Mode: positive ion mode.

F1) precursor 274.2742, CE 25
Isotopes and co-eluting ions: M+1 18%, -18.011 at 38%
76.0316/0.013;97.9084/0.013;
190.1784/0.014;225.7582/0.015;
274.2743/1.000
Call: Best ion formula, uncertain: C16H36NO2+. RT = 3.3 min

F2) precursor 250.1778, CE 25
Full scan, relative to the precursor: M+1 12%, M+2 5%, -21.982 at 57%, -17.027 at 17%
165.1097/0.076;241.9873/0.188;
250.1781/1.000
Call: The ion is C13H25NNaO2+. Another ion of the same compound would help confirm this. RT = 3.4 min

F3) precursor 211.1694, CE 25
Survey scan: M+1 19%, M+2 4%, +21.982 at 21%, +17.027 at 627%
80.9486/0.151;81.0706/0.575 "C6H9+";
83.0862/0.492 "C6H11+";91.0551/0.156 "C7H7+";
95.0861/0.987 "C7H11+";97.1018/0.209 "C7H13+";
105.0707/0.157 "C8H9+";107.0856/0.153 "C8H11+";
109.1015/0.559 "C8H13+";111.0807/0.173 "C7H11O+";
119.0855/0.194;121.1012/0.175 "C9H13+";
123.0806/0.171 "C8H11O+";133.1015/0.352 "C10H13+";
147.1169/0.243 "C11H15+";151.0758/0.203;
175.1480/1.000;193.1580/0.300;
211.1695/0.202 "precursor"
Call: The ion is C13H23O2+. Confidence 1.00. RT = 3.3 min

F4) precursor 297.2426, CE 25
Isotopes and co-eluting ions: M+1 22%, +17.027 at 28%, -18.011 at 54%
80.9486/0.256;81.0706/0.257 "C6H9+";
83.0864/0.168 "C6H11+";87.1104/0.123;
95.0865/0.318 "C7H11+";109.1012/0.213 "C8H13+";
121.1015/0.327 "C9H13+";133.1013/0.202 "C10H13+";
135.1178/0.214 "C10H15+";137.1328/0.150 "C10H17+";
155.1430/0.130 "C10H19O+";243.2108/0.162;
261.2211/0.207;276.7922/0.141;
279.2315/1.000
Call: The ion is C18H33O3+. Confidence 1.00. RT = 3.3 min

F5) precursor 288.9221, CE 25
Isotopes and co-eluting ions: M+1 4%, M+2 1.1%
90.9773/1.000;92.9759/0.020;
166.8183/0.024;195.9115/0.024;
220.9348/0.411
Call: Reads as inorganic or metal-containing ion. Confidence 0.65. RT = 3.3 min

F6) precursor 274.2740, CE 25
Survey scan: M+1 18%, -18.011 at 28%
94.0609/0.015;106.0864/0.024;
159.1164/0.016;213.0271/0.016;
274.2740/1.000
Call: The ion is C16H36NO2+. RT = 3.2 min

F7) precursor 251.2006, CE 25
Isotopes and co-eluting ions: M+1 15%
77.9358/0.086;79.0551/0.088 "C6H7+";
81.0708/0.278 "C6H9+";85.1019/0.118 "C6H13+";
93.0704/0.166 "C7H9+";95.0496/0.104 "C6H7O+";
95.0861/0.316 "C7H11+";97.0654/0.218 "C6H9O+";
99.0809/0.094 "C6H11O+";107.0858/0.197 "C8H11+";
109.1017/0.188 "C8H13+";113.0964/0.247 "C7H13O+";
119.0861/0.151 "C9H11+";121.1015/0.326 "C9H13+";
123.1173/0.231 "C9H15+";131.0859/0.220 "C10H11+";
133.1013/0.153 "C10H13+";135.0807/0.140 "C9H11O+";
145.1018/0.143;147.1164/0.128;
149.0957/0.130;182.1024/0.097;
187.1483/0.128 "C14H19+";215.1797/0.386 "C16H23+";
223.9775/0.348;233.1907/0.370 "C16H25O+";
241.9875/1.000;251.2020/0.942 "precursor"
Call: The ion is C16H27O2+. Confidence 0.91. RT = 3.3 min

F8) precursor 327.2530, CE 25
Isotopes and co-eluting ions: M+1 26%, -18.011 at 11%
89.0606/0.820;109.1017/0.466 "C8H13+";
124.9628/0.464;127.1122/1.000 "C8H15O+";
133.0866/0.519;266.0849/0.394;
327.2541/0.845 "precursor"
Call: Best ion formula, uncertain: C19H35O4+. Confidence 0.86. RT = 3.2 min

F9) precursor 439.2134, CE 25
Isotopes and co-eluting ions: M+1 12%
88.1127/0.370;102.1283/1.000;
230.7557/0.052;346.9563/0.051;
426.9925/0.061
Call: Tentative formulas, best first: C27H27N4O2+, score 0.32. Fragments with one fitting formula: 102.1283 C6H16N+, 88.1127 C5H14N+. RT = 3.2 min

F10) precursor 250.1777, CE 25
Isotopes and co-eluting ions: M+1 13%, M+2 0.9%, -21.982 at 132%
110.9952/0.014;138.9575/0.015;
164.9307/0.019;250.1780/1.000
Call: The ion is C13H25NNaO2+. Another ion of the same compound would help confirm this. RT = 3.2 min

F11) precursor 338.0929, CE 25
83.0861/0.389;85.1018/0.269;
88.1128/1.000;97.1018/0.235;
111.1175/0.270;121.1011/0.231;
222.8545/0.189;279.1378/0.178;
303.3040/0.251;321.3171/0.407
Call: Fragments with one fitting formula: 111.1175 C8H15+, 97.1018 C7H13+, 88.1128 C5H14N+, 85.1018 C6H13+, 83.0861 C6H11+. The spectrum may be mixed. RT = 3.3 min

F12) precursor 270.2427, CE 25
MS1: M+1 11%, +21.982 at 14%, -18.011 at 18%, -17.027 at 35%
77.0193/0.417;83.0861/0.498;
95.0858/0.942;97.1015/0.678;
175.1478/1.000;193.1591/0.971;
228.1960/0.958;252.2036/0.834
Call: The ion is C16H32NO2+. RT = 3.2 min

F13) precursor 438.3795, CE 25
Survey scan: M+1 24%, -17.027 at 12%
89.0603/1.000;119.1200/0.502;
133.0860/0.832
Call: Likely formula C23H48O6 ([M+NH4]+, ion C23H52NO6+). Likely class: Organooxygen compounds. A better scan would help confirm this. Confidence 0.89. RT = 3.4 min.
Candidates for C23H48O6 [M+NH4]+, with the chance of each: 2-[2-[2-[2-(2-tridecoxyethoxy)ethoxy]ethoxy]ethoxy]ethanol, CCCCCCCCCCCCCOCCOCCOCCOCCOCCO 0.17; CCCCCCCCCCCC(C)OCCOCCOCCOCCOCCO (in silico) 0.04; not listed 0.79

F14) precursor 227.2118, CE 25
79.0551/0.039;81.0705/0.147 "C6H9+";
83.0862/0.281 "C6H11+";90.9773/0.686;
93.0706/0.086 "C7H9+";95.0861/0.105 "C7H11+";
97.1018/0.171 "C7H13+";102.1276/0.030;
107.0374/0.027;107.0860/0.114 "C8H11+";
109.1014/0.070 "C8H13+";121.0646/0.031;
121.1016/0.106 "C9H13+";125.0961/0.048 "C8H13O+";
135.1176/0.030;158.9642/0.079;
163.1481/0.070 "C12H19+";209.1523/0.043;
210.1855/1.000 "C13H24NO+";210.2061/0.047;
227.2119/0.085 "precursor"
Call: Best ion formula, uncertain: C13H27N2O+. Confidence 0.79. The spectrum may be mixed. RT = 3.2 min

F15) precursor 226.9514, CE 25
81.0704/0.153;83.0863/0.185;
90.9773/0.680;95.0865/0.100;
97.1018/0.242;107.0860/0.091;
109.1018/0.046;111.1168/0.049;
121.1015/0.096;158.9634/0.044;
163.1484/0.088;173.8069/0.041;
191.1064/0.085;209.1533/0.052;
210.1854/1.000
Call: Reads as salt cluster ion (C3HO4F3Na3+). A better scan would help confirm this. Confidence 0.95. The spectrum may be mixed. RT = 3.2 min

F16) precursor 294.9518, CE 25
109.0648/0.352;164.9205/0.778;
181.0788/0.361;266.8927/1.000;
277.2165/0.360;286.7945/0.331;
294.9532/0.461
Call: Reads as inorganic or metal-containing ion. A better scan would help confirm this. Confidence 0.78. The spectrum may be mixed. RT = 3.3 min

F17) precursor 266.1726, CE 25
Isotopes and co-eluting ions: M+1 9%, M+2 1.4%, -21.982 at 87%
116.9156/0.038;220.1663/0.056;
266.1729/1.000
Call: The ion is C13H25NNaO3+. Another ion of the same compound would help confirm this. RT = 3.2 min

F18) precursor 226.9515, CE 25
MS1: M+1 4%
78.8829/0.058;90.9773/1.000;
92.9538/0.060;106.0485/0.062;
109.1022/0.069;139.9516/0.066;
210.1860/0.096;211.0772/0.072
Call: Reads as inorganic or metal-containing ion. Confidence 0.65. RT = 3.3 min

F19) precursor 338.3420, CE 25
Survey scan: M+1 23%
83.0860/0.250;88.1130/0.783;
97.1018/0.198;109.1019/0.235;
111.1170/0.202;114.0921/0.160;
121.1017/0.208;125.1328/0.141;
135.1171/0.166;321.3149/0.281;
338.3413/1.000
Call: Fragments with one fitting formula: 135.1171 C10H15+, 125.1328 C9H17+, 121.1017 C9H13+, 114.0921 C6H12NO+, 111.1170 C8H15+, 109.1019 C8H13+, 97.1018 C7H13+, 88.1130 C5H14N+, 83.0860 C6H11+. RT = 3.3 min

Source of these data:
Sample origin: Homo sapiens
Instrument: Thermo Q Exactive Orbitrap
Sample: blank or medium control
Material: renal cancer cells
Strain: RCC4
Genotype: control shRNA (shNC)
Extract: methanol-chloroform lipid extraction
Medium: DMEM with 10% fetal bovine serum
Method: positive ion mode
Study: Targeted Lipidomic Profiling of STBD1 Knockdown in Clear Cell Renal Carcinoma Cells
